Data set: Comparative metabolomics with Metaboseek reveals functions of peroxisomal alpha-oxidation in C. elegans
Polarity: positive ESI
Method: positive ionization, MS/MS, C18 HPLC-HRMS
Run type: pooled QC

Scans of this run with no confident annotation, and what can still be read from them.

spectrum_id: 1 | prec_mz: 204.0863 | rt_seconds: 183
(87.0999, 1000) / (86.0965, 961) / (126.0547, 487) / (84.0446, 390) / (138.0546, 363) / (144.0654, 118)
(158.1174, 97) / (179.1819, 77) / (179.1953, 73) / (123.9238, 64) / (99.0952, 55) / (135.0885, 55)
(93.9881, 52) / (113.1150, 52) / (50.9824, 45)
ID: Best ion formula, uncertain: C8H14NO5+. Estimated probability 0.84.
Peak formulas, by exact mass: 84.0446: C4H6NO+; 86.0965: C5H12N+; 126.0547: C6H8NO2+ loss of C2H6O3; 138.0546: C7H8NO2+ loss of CH6O3; 144.0654: C6H10NO3+ loss of C2H4O2

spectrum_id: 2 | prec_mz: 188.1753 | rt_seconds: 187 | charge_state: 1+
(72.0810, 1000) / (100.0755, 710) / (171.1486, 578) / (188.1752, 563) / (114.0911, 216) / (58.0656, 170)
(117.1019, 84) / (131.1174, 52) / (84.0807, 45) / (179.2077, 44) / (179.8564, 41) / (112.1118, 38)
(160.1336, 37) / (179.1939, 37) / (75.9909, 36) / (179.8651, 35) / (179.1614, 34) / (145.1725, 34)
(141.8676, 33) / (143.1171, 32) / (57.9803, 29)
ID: [M+H]+ of C9H21N3O; probably N8-Acetylspermidine, CC(=O)NCCCCNCCCN or a near isomer. Class: Carboximidic acids and derivatives. Estimated probability 0.71.
Ranked candidates for C9H21N3O [M+H]+: N1-Acetylspermidine, CC(=O)NCCCNCCCCN, p=0.30; N8-Acetylspermidine, CC(=O)NCCCCNCCCN, p=0.06; not listed, p=0.64
Peak formulas, by exact mass: 58.0656: C3H8N+; 72.0810: C4H10N+; 84.0807: C5H10N+; 100.0755: C5H10NO+ loss of C4H12N2; 114.0911: C6H12NO+ loss of C3H10N2; 117.1019: C5H13N2O+ loss of C4H9N; 131.1174: C6H15N2O+ loss of C3H7N; 171.1486: C9H19N2O+ loss of NH3; 188.1752: C9H22N3O+ precursor

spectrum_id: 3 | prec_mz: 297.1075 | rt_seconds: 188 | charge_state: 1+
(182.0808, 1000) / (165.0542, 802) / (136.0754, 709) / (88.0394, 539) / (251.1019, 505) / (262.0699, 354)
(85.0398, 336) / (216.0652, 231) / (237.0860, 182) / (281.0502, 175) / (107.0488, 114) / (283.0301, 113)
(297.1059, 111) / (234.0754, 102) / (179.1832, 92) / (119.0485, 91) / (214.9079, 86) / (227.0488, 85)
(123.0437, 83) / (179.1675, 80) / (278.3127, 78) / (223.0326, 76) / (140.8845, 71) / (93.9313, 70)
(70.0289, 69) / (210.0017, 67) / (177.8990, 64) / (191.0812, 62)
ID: [M+H]+ of C13H16N2O6; probably Aspartyltyrosine, NC(CC(=O)O)C(=O)NC(Cc1ccc(O)cc1)C(=O)O or a near isomer. Class: Carboxylic acids and derivatives. Estimated probability 0.70.
Ranked candidates for C13H16N2O6 [M+H]+: Aspartyltyrosine, NC(CC(=O)O)C(=O)NC(Cc1ccc(O)cc1)C(=O)O, p=0.70; NC(CC(=O)NC(Cc1ccc(O)cc1)C(=O)O)C(=O)O, p=0.04; not listed, p=0.26
Peak formulas, by exact mass: 70.0289: C3H4NO+; 85.0398: C3H5N2O+; 88.0394: C3H6NO2+; 107.0488: C7H7O+; 119.0485: C8H7O+; 123.0437: C7H7O2+; 136.0754: C8H10NO+; 165.0542: C9H9O3+; 182.0808: C9H12NO3+; 191.0812: C10H11N2O2+; 216.0652: C12H10NO3+ loss of CH7NO3; 234.0754: C12H12NO4+ loss of CH5NO2; 237.0860: C11H13N2O4+ loss of C2H4O2; 251.1019: C12H15N2O4+ loss of CH2O2; 262.0699: C13H12NO5+ loss of H2O + NH3; 297.1059: C13H17N2O6+ precursor
